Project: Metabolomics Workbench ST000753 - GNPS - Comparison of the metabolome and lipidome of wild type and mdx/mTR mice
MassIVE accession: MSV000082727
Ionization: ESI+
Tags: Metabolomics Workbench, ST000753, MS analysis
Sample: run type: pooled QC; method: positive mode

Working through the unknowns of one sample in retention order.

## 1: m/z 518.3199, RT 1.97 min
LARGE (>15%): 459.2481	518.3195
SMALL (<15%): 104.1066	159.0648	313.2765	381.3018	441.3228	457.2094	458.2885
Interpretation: Probably LPC 16:0, C24H50NO7P, as [M+Na]+. Estimated probability 0.77.
Annotated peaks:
  518.3195 = C24H50NNaO7P+ (precursor)
  459.2481 = C21H41NaO7P+ (C3H9N lost)
  381.3018 = C23H41O4+
  159.0648 = C7H11O4+
  104.1066 = C5H14NO+

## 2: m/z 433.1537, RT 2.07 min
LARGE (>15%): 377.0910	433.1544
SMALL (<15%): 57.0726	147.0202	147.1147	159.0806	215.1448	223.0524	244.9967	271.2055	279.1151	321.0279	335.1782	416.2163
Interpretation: Mass differences fit C4H8 to 377.0910, H3PO4 to 335.1782. No confident formula. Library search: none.

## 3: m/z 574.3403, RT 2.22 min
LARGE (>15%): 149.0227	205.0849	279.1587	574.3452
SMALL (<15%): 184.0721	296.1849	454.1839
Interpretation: Tentative formulas, best first: C29H52NO8S+ (68% of fragment height). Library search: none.

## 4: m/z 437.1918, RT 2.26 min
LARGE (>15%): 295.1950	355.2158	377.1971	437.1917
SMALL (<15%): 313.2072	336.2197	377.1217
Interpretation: Tentative formulas, best first: C22H33N2O3S2+ (82% of fragment height). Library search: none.

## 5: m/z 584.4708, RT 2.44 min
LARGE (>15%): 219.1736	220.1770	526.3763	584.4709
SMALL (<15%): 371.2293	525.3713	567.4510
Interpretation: Tentatively CCCCCCCCCCCCCCOCCOCCOCCOCCOCCOCCOCCOCCO or a related isomer (C30H62O9, [M+NH4]+).

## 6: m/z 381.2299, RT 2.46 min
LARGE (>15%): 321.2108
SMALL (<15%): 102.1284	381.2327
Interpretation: Mass differences fit C2H4O2 to 321.2108. Tentative formulas, best first: C21H34ClN2O2+ (68% of fragment height). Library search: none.

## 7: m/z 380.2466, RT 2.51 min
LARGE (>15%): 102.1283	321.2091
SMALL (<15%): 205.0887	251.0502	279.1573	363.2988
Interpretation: By mass alone: 102.1283 C6H16N+. Tentative formulas, best first: C18H38NO5S+ (47% of fragment height). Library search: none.

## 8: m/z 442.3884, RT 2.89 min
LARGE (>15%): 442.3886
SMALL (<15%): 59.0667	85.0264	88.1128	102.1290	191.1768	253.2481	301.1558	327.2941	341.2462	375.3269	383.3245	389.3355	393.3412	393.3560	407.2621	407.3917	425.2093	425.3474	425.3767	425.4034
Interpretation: Ion formula probably C26H52NO4+. This scan alone may not settle the call.

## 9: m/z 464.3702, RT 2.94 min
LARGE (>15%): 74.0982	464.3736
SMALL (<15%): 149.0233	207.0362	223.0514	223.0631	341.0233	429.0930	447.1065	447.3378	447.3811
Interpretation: Ion formula probably C26H51NNaO4+. This ion alone may not settle the call.

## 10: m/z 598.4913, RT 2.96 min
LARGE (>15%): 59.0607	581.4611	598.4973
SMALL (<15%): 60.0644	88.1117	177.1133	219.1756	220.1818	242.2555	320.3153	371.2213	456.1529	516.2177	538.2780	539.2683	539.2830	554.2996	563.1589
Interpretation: By mass alone: 88.1117 C5H14N+, 59.0607 C2H7N2+. No confident formula. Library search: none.

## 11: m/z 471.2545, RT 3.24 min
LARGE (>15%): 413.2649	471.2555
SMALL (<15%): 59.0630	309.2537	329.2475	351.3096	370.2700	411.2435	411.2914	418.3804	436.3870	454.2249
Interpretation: Tentative formulas, best first: C23H39N2O6S+ (49% of fragment height). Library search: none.

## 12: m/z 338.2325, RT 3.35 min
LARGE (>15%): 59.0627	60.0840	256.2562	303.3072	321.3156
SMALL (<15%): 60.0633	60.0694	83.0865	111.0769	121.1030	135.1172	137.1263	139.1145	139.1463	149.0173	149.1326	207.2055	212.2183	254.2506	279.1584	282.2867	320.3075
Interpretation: Ion formula probably C19H32NO4+. The call may need more than this one scan.

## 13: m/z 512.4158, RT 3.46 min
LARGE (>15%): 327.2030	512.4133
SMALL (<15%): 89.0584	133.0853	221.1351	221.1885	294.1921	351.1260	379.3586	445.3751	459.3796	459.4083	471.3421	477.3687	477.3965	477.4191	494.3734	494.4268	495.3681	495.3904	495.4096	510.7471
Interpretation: Ion formula probably C26H58NO8+. Estimated probability 0.62.
Annotated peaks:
  512.4133 = C26H58NO8+ (precursor)
  495.3904 = C26H55O8+ (NH3 lost)
  379.3586 = C25H47O2+
  327.2030 = C14H31O8+
  133.0853 = C6H13O3+

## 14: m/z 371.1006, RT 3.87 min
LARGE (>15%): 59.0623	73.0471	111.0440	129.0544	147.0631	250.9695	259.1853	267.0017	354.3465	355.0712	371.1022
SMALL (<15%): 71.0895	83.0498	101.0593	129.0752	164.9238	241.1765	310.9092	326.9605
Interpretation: Likely siloxane background ion. Estimated probability 0.95.

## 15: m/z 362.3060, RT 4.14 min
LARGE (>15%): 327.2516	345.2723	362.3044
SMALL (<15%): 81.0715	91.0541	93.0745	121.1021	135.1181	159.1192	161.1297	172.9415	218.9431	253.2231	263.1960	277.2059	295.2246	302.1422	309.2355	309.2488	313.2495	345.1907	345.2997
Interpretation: Ion formula probably C23H40NO2+.

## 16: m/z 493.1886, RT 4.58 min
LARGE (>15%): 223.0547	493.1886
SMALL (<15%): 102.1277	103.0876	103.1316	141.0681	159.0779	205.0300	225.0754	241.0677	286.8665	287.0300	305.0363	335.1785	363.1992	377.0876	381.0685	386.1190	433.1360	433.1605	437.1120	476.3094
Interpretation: Ion formula probably C25H35O6P2+. This scan alone may not settle the call.

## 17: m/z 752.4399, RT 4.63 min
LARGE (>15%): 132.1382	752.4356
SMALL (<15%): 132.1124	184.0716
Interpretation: By mass alone: 132.1382 C7H18NO+, 132.1124 C5H14N3O+. No confident formula. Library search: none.

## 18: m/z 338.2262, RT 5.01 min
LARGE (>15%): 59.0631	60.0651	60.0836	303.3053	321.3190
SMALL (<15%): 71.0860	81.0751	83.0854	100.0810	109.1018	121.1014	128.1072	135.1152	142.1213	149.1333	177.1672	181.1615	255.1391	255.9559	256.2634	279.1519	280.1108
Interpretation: Mass differences fit C3H9N to 279.1519. By mass alone: 149.1333 C11H17+, 121.1014 C9H13+, 83.0854 C6H11+. No confident formula. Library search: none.

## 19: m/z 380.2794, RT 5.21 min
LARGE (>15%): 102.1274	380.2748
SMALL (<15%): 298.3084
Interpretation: By mass alone: 102.1274 C6H16N+. Tentative formulas, best first: C22H38NO4+ (47% of fragment height). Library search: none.

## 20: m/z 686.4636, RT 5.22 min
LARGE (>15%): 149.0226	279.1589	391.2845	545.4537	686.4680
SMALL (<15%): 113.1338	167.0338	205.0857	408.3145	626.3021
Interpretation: Ion formula probably C40H64NO8+. This ion alone may not settle the call. Estimated probability 0.59.
Annotated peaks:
  686.4680 = C40H64NO8+ (precursor)
  545.4537 = C35H61O4+
  391.2845 = C24H39O4+
  279.1589 = C16H23O4+
  205.0857 = C12H13O3+
  167.0338 = C8H7O4+
  149.0226 = C8H5O3+

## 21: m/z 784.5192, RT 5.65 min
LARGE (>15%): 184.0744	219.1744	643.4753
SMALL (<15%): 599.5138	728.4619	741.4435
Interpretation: Tentatively Irganox 3114, CC(C)(C)c1cc(Cn2c(=O)n(Cc3cc(C(C)(C)C)c(O)c(C(C)(C)C)c3)c(=O)n(Cc3cc(C(C)(C)C)c(O)c(C(C)(C)C)c3)c2=O)cc(C(C)(C)C)c1O (C48H69N3O6, [M+H]+). Class: Benzene and substituted derivatives. Estimated probability 0.58.
Structure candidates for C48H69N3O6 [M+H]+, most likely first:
  Irganox 3114, CC(C)(C)c1cc(Cn2c(=O)n(Cc3cc(C(C)(C)C)c(O)c(C(C)(C)C)c3)c(=O)n(Cc3cc(C(C)(C)C)c(O)c(C(C)(C)C)c3)c2=O)cc(C(C)(C)C)c1O 0.58
  CC(C)(C)c1cc(Cn2c(=O)n(Cc3cc(C(C)(C)C)c(O)c(C(C)(C)C)c3)c(=O)n(Cc3ccc(C(C)(C)C)c(O)c3C(C)(C)C)c2=O)cc(C(C)(C)C)c1O 0.03
  none of these 0.39
Annotated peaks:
  728.4619 = C44H62N3O6+ (C4H8 lost)
  219.1744 = C15H23O+

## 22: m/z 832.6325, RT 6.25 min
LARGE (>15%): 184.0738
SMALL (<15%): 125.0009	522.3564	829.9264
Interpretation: Tentatively the lipid SM 43:8;O2 (C48H83N2O6P, [M+NH4]+). Estimated probability 0.53.
Annotated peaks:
  184.0738 = C5H15NO4P+
